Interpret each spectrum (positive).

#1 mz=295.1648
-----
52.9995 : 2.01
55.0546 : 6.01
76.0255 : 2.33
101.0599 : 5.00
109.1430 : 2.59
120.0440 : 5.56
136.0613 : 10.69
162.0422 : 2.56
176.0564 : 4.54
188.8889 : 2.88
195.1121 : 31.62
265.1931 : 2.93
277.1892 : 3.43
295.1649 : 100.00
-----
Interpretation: The ion is C15H23N2O4+. This scan alone may not settle the call. (p = 0.97). Observed at 2.1 min.
Assigned peaks: 55.0546 C4H7+ | 101.0599 C5H9O2+ | 120.0440 C7H6NO+ | 195.1121 C10H15N2O2+ | 295.1649 C15H23N2O4+ (precursor)

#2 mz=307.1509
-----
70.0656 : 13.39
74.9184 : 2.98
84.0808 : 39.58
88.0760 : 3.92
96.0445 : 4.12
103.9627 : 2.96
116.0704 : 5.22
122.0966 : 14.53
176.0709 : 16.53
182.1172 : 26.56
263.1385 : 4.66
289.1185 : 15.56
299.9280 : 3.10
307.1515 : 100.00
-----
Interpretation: Low-mass fragments fit 116.0704 C5H10NO2+, 96.0445 C5H6NO+, 88.0760 C4H10NO+, 84.0808 C5H10N+, 70.0656 C4H8N+. No confident formula. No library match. Observed at 2.1 min.

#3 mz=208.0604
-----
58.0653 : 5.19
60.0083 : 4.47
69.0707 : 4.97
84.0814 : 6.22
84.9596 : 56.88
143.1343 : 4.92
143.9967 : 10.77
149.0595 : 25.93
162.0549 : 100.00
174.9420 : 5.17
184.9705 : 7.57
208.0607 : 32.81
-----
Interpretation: Likely calcium adduct ion: CaC4H14N3O4+. (p = 0.60). Observed at 2.1 min.

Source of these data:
Organism or sample type: Rattus
Instrument: Q Exactive
Preparation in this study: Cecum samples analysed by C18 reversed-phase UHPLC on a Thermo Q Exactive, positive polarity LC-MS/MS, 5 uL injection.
Material: cecum
Method: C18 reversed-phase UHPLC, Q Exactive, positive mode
Title: SEED - Rat Cecum
Tags: SEED, CMI, rat, cecum
